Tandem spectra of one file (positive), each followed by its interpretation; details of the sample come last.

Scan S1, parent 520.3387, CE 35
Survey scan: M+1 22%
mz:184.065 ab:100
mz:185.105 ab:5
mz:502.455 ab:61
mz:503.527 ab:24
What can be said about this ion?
Tentatively the lipid LPC 18:2 (C26H51NO7P, [M]+). This scan alone may not settle the call. It comes off at 82.0 min.

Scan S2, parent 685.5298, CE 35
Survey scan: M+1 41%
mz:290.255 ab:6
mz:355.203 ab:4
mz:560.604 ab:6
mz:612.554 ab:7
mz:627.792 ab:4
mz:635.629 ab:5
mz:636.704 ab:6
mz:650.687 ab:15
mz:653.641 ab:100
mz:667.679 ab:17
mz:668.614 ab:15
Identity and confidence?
Reads as inorganic or metal-containing ion. It comes off at 82.7 min.

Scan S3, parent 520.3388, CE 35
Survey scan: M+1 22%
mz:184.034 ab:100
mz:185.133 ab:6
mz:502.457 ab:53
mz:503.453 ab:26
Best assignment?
Tentative composition C26H51NO7P+. This scan alone may not settle the call. Some main peaks are unassigned, so the spectrum may be mixed. It comes off at 82.0 min.

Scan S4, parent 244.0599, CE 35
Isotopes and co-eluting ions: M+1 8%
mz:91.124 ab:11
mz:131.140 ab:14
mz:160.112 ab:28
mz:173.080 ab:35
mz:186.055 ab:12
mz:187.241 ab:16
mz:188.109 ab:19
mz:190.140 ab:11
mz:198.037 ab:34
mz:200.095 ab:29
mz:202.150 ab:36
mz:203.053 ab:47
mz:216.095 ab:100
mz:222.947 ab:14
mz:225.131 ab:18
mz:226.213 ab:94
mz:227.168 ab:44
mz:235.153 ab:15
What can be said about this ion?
Formula: undetermined. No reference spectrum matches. It comes off at 82.5 min.

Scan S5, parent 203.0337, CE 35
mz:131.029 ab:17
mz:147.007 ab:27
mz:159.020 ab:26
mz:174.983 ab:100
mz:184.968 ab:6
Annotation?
Tentative composition C11H7O4+. This scan alone may not settle the call. Some main peaks are unassigned, so the spectrum may be mixed. It comes off at 82.3 min.

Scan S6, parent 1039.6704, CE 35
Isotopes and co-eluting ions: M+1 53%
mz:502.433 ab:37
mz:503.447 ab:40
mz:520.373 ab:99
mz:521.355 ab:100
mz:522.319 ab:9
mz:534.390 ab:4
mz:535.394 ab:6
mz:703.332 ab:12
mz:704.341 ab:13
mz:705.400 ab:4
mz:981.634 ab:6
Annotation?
Tentative composition C52H101N2O14P2+. This ion alone may not settle the call. Some main peaks are unassigned, so the spectrum may be mixed. It comes off at 81.8 min.

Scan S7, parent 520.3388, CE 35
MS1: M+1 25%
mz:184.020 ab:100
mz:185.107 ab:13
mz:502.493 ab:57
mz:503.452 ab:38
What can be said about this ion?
Tentative composition C26H51NO7P+. This scan alone may not settle the call. Some main peaks are unassigned, so the spectrum may be mixed. It comes off at 82.6 min.

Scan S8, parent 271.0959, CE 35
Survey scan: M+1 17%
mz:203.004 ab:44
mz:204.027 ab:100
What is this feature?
Tentative composition C16H15O4+. This scan alone may not settle the call. Some main peaks are unassigned, so the spectrum may be mixed. It comes off at 82.5 min.

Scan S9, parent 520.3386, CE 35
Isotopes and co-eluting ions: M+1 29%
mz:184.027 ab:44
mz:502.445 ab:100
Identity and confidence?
Tentative composition C26H51NO7P+. This scan alone may not settle the call. Some main peaks are unassigned, so the spectrum may be mixed. It comes off at 82.8 min.

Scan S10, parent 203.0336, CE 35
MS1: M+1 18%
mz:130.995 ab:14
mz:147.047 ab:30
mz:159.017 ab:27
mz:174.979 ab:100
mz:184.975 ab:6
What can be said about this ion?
Tentative composition C11H7O4+. This scan alone may not settle the call. Some main peaks are unassigned, so the spectrum may be mixed. It comes off at 82.4 min.

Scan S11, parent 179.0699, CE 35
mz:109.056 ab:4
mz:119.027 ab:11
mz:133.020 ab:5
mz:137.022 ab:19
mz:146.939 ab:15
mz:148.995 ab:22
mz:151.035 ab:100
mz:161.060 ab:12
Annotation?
Tentative composition C10H11O3+. Some main peaks are unassigned, so the spectrum may be mixed. The spectrum may be mixed. It comes off at 82.7 min.

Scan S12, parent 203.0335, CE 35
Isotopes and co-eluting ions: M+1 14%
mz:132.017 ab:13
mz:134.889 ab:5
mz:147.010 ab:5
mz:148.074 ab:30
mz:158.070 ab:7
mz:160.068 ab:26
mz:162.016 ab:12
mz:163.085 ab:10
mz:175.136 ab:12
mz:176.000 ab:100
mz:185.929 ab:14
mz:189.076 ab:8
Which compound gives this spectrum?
Reads as inorganic or metal-containing ion. This scan alone may not settle the call. It comes off at 82.6 min.

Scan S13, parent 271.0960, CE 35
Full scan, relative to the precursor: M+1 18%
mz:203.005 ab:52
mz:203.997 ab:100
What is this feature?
Tentative composition C16H15O4+. This scan alone may not settle the call. Some main peaks are unassigned, so the spectrum may be mixed. It comes off at 82.5 min.

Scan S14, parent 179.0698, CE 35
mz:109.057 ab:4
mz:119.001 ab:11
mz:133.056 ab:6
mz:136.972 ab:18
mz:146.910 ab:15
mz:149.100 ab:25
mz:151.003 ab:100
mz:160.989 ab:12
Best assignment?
Tentative composition C10H11O3+. This scan alone may not settle the call. Some main peaks are unassigned, so the spectrum may be mixed. It comes off at 82.7 min.

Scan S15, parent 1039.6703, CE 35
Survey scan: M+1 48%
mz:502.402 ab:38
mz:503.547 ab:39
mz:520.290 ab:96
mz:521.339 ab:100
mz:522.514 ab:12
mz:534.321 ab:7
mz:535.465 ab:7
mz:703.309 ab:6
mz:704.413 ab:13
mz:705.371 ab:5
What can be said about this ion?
Tentative composition C52H101N2O14P2+. This ion alone may not settle the call. Some main peaks are unassigned, so the spectrum may be mixed. It comes off at 81.8 min.

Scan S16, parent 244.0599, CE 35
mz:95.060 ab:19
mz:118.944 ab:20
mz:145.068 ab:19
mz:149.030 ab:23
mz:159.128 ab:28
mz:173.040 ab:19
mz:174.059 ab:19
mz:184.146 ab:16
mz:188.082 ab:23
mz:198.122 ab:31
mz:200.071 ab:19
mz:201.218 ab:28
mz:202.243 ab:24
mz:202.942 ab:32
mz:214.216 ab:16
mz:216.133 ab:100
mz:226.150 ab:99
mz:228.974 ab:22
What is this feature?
Mass differences fit CO2 to 200.071. Fragments with one fitting formula: 95.060 C5H7N2+. Formula: undetermined. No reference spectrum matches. It comes off at 82.5 min.

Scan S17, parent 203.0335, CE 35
mz:130.983 ab:15
mz:146.931 ab:25
mz:159.063 ab:25
mz:175.038 ab:100 (C10H7O3+ (loss of CO))
mz:185.136 ab:7
What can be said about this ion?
Tentative composition C11H7O4+. It comes off at 82.4 min.
Chance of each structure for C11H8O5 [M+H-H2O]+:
Purpurogallin, O=c1cccc2cc(O)c(O)c(O)c2c1O (0.13)
other (0.87)

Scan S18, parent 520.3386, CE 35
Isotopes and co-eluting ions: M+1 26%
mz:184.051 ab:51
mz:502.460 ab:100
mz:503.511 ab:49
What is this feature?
Tentative composition C26H51NO7P+. This scan alone may not settle the call. Some main peaks are unassigned, so the spectrum may be mixed. It comes off at 82.9 min.

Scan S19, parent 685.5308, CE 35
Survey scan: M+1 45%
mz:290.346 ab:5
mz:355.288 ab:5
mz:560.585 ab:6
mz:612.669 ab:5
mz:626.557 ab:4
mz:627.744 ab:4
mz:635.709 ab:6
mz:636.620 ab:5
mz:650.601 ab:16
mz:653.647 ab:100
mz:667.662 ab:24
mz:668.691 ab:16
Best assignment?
Reads as inorganic or metal-containing ion. It comes off at 82.7 min.

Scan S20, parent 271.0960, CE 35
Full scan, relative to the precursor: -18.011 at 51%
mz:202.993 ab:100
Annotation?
Tentative composition C16H15O4+. This scan alone may not settle the call. Some main peaks are unassigned, so the spectrum may be mixed. It comes off at 82.3 min.

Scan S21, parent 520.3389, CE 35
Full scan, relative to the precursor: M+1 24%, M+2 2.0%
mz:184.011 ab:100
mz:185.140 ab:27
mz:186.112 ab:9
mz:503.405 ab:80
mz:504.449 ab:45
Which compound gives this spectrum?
Tentative composition C26H51NO7P+. This scan alone may not settle the call. It comes off at 82.1 min.

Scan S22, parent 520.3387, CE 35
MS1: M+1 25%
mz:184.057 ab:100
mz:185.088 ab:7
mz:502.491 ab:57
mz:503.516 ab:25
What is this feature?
Tentative composition C26H51NO7P+. This scan alone may not settle the call. It comes off at 82.0 min.

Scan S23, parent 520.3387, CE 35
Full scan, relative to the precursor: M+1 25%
mz:184.040 ab:100 (C11H6NO2+)
mz:185.046 ab:38
mz:186.065 ab:16
mz:503.414 ab:48
mz:504.441 ab:77
Identity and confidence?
Tentatively the lipid LPC 18:2 (C26H51NO7P, [M]+). This scan alone may not settle the call. It comes off at 82.1 min.

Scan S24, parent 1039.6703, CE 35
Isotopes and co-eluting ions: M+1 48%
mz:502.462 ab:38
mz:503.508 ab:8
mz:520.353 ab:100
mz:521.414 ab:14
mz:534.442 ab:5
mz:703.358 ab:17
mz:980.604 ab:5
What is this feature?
Tentative composition C52H101N2O14P2+. This ion alone may not settle the call. Some main peaks are unassigned, so the spectrum may be mixed. It comes off at 81.8 min.

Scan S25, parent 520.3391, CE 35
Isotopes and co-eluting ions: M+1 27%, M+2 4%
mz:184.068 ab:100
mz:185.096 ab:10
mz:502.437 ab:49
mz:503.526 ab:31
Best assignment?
Ion formula C26H51NO7P+; adduct and structure open. Some main peaks are unassigned, so the spectrum may be mixed. It comes off at 82.4 min.

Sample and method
Listed for the study as a whole: Petroselinum crispum, blank sample
Mass spectrometer: LTQ-FT (Thermo Fisher Scientific)
Run details: cultivar: Paramount; organism: Petroselinum crispum; tissue: root; treatment: cultivation shelf grown
Study: LC-MS analysis of parsley
